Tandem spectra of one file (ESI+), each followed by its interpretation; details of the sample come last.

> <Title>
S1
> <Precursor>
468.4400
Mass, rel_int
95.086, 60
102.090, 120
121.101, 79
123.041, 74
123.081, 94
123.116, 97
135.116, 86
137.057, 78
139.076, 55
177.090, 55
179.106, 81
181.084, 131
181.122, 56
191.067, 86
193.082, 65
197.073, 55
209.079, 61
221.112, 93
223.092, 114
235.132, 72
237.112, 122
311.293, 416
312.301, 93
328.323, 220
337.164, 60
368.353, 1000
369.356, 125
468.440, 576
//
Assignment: Best ion formula, uncertain: C29H58NO3+. Elutes at 484 s.
Annotated peaks: 468.440 = C29H58NO3+ precursor | 368.353 = C23H46NO2+ | 328.323 = C20H42NO2+ | 311.293 = C20H39O2+ | 181.122 = C11H17O2+ | 139.076 = C8H11O2+ | 135.116 = C10H15+ | 123.116 = C9H15+ | 123.081 = C8H11O+ | 121.101 = C9H13+ | 102.090 = C5H12NO+ | 95.086 = C7H11+

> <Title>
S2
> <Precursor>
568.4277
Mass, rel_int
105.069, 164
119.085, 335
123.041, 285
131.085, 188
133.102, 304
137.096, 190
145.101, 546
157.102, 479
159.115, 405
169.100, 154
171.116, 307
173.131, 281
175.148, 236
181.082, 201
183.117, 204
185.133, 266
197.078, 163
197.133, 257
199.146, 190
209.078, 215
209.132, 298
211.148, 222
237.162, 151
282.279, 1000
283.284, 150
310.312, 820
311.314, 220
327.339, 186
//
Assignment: Small ions: 157.102 C12H13+, 145.101 C11H13+, 133.102 C10H13+, 131.085 C10H11+. Elutes at 546 s.

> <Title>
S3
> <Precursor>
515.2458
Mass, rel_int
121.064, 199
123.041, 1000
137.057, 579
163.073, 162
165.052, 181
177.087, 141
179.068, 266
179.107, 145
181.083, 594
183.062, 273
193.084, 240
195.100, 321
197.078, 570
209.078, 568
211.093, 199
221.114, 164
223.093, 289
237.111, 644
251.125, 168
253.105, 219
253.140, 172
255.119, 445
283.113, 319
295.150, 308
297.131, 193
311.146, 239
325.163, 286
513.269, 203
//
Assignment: Best ion formula, uncertain: C21H35N6O9+. The call may need more than this one scan. Elutes at 532 s.

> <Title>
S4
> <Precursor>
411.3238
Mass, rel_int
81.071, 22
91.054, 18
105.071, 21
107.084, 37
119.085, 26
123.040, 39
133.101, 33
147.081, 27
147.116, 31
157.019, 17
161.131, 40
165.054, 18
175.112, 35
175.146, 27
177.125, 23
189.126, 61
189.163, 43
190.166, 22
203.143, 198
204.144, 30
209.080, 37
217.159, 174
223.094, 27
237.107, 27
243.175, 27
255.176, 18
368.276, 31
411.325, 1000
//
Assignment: Best ion formula, uncertain: C28H43O2+. This scan alone may not settle the call. Elutes at 445 s.
Annotated peaks: 411.325 = C28H43O2+ precursor | 255.176 = C18H23O+ | 243.175 = C17H23O+ | 217.159 = C15H21O+ | 203.143 = C14H19O+ | 189.163 = C14H21+ | 175.112 = C12H15O+ | 147.116 = C11H15+ | 147.081 = C10H11O+ | 133.101 = C10H13+ | 119.085 = C9H11+ | 105.071 = C8H9+ | 91.054 = C7H7+ | 81.071 = C6H9+

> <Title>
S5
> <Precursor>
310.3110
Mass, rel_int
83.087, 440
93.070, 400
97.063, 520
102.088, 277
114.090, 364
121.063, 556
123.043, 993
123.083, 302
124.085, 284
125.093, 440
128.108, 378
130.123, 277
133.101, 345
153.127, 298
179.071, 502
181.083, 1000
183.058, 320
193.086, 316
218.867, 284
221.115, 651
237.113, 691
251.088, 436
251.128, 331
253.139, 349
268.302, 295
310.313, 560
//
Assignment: Best ion formula, uncertain: C20H40NO+. This scan alone may not settle the call. Much of the strong signal is not assigned to this ion. Elutes at 553 s.

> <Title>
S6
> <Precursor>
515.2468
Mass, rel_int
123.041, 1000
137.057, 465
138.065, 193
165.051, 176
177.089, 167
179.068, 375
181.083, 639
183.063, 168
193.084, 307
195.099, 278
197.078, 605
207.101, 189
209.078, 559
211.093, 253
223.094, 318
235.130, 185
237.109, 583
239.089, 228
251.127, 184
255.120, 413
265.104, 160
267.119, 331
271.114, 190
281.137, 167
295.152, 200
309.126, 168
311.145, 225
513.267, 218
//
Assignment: Best ion formula, uncertain: C21H35N6O9+. The call may need more than this one scan. Elutes at 536 s.
Annotated peaks: 207.101 = C12H15O3+ | 138.065 = C6H8N3O+

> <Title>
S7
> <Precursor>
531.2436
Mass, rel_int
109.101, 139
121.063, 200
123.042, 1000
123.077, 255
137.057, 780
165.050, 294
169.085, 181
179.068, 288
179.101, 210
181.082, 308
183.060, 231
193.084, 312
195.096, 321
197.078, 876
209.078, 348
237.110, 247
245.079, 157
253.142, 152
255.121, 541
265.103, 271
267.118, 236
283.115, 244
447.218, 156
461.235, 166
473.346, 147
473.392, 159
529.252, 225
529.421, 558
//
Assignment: Best ion formula, uncertain: C25H39O12+. Much of the strong signal is not assigned to this ion. Elutes at 527 s.

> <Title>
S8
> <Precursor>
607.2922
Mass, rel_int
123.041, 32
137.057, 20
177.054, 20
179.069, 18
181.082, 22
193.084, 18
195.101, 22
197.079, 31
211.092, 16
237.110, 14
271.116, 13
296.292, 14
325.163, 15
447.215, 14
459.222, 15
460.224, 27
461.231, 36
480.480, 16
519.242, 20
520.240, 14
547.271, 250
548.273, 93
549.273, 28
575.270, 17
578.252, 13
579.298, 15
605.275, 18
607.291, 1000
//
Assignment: Best ion formula, uncertain: C36H39N4O5+. This scan alone may not settle the call. Elutes at 528 s.
Annotated peaks: 607.291 = C36H39N4O5+ precursor | 579.298 = C35H39N4O4+ | 575.270 = C35H35N4O4+ | 547.271 = C34H35N4O3+ | 519.242 = C32H31N4O3+ | 459.222 = C30H27N4O+ | 177.054 = C10H9O3+

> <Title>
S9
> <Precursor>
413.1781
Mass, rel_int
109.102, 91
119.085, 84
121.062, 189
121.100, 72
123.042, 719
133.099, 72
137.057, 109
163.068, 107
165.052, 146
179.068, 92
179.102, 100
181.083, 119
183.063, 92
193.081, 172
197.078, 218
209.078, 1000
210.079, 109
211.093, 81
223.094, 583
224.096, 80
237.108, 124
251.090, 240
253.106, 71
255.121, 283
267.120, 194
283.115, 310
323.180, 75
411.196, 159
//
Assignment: Likely formula C18H30O9 ([M+Na]+, ion C18H30NaO9+). Elutes at 534 s.
Annotated peaks: 283.115 = C12H20NaO6+ | 251.090 = C11H16NaO5+ | 119.085 = C9H11+ | 109.102 = C8H13+

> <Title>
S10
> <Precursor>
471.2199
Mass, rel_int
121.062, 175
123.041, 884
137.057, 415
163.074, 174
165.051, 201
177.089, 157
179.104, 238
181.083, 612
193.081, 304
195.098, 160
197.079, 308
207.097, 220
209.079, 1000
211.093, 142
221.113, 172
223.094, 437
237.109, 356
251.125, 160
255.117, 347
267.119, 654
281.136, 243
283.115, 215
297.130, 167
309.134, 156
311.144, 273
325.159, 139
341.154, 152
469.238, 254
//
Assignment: Neutral losses: C6H10O4 to 325.159. Elutes at 537 s.

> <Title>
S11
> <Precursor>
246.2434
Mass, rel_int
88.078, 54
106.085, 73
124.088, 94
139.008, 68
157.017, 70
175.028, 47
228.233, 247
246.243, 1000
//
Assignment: Ion formula C14H32NO2+; adduct and structure open. Elutes at 273 s.

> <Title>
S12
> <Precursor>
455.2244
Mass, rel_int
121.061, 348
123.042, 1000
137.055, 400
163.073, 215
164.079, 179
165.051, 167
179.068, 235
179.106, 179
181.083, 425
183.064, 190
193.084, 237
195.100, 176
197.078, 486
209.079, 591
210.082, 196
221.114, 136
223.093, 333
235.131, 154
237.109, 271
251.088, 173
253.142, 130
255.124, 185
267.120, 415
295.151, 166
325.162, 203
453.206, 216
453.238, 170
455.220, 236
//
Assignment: Likely formula C21H36O9 ([M+Na]+, ion C21H36NaO9+). This scan alone may not settle the call. Elutes at 531 s.
Annotated peaks: 325.162 = C15H26NaO6+ | 251.088 = C11H16NaO5+ | 221.114 = C11H18NaO3+

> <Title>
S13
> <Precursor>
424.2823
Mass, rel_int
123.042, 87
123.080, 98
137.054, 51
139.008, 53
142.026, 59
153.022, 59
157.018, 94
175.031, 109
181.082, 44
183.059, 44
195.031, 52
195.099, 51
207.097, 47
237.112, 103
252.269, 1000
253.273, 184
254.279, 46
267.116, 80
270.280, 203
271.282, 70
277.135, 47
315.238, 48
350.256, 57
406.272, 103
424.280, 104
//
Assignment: Best ion formula, uncertain: C20H43NO6P+. Elutes at 376 s.
Annotated peaks: 424.280 = C20H43NO6P+ precursor | 406.272 = C20H41NO5P+ | 270.280 = C17H36NO+ | 252.269 = C17H34N+ | 142.026 = C2H9NO4P+ | 123.080 = C8H11O+

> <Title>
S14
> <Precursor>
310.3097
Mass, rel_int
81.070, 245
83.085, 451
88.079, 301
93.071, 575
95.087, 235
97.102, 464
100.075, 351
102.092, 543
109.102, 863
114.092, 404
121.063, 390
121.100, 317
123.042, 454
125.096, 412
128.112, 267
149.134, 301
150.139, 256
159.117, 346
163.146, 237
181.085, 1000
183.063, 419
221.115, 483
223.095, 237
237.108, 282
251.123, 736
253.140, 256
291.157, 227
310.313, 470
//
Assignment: Ion formula C20H40NO+; adduct and structure open. This scan alone may not settle the call. Elutes at 543 s.

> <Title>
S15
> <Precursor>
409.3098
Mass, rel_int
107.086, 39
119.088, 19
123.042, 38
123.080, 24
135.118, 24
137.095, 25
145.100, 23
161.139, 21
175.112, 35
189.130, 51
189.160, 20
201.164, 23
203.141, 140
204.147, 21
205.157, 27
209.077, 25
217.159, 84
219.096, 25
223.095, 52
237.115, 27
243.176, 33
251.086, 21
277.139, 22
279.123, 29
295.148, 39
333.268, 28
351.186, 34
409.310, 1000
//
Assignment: Ion formula C28H41O2+; adduct and structure open. This scan alone may not settle the call. Elutes at 460 s.

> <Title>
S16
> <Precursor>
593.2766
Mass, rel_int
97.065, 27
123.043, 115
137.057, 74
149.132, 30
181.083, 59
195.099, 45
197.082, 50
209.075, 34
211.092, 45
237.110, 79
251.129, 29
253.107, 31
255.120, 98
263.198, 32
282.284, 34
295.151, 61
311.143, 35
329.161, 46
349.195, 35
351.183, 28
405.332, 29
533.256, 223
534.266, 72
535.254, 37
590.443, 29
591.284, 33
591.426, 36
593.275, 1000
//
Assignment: Best ion formula, uncertain: C32H42NaO9+. This scan alone may not settle the call. Elutes at 492 s.
Annotated peaks: 593.275 = C32H42NaO9+ precursor | 533.256 = C32H37O7+ | 351.183 = C19H27O6+ | 329.161 = C16H25O7+ | 263.198 = C15H28NaO2+ | 253.107 = C13H17O5+ | 149.132 = C11H17+ | 97.065 = C6H9O+

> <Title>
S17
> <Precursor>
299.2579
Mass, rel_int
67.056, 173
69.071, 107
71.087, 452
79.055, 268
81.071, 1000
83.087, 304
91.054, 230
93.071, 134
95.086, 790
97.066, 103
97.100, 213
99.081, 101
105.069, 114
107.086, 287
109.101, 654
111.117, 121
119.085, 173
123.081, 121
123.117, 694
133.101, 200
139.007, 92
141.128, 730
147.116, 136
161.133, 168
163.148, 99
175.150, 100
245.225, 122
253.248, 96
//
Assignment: Ion formula C18H35O3+; adduct and structure open. Likely class: Fatty Acyls. Elutes at 435 s.
Annotated peaks: 245.225 = C18H29+ | 163.148 = C12H19+ | 161.133 = C12H17+ | 147.116 = C11H15+ | 141.128 = C9H17O+ | 133.101 = C10H13+ | 123.117 = C9H15+ | 123.081 = C8H11O+ | 119.085 = C9H11+ | 111.117 = C8H15+ | 109.101 = C8H13+ | 107.086 = C8H11+ | 105.069 = C8H9+ | 99.081 = C6H11O+ | 97.100 = C7H13+ | 97.066 = C6H9O+ | 95.086 = C7H11+ | 93.071 = C7H9+ | 91.054 = C7H7+ | 83.087 = C6H11+ | 79.055 = C6H7+ | 71.087 = C5H11+ | 69.071 = C5H9+ | 67.056 = C5H7+

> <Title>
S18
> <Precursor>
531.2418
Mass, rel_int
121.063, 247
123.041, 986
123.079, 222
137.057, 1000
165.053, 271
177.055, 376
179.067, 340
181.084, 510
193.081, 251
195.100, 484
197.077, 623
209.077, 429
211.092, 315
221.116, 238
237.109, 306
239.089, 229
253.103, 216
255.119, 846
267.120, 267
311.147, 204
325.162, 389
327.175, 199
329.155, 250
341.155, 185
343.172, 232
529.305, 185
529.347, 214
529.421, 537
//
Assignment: Best ion formula, uncertain: C25H39O12+. This scan alone may not settle the call. Much of the strong signal is not assigned to this ion. Elutes at 542 s.

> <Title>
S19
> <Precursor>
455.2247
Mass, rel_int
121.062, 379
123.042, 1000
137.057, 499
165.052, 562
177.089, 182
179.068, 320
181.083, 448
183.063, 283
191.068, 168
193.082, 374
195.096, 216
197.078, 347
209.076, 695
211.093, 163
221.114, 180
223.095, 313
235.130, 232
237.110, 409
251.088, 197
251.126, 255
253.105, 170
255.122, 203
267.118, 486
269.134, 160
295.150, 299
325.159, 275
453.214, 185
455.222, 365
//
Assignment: Best ion formula, uncertain: C21H36NaO9+. This scan alone may not settle the call. Elutes at 537 s.
Annotated peaks: 455.222 = C21H36NaO9+ precursor | 253.105 = C11H18NaO5+ | 251.088 = C11H16NaO5+ | 221.114 = C11H18NaO3+ | 191.068 = C9H12NaO3+

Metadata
Source: Ceratotherium simum simum
MS platform: maXis
Preparation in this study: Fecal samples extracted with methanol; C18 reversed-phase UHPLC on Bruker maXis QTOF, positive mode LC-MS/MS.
Extract: methanol
Method: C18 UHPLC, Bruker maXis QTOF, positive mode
Material: feces
Study: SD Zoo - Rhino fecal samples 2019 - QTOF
Tags: rhino, transition, fecal metabolome
Accession: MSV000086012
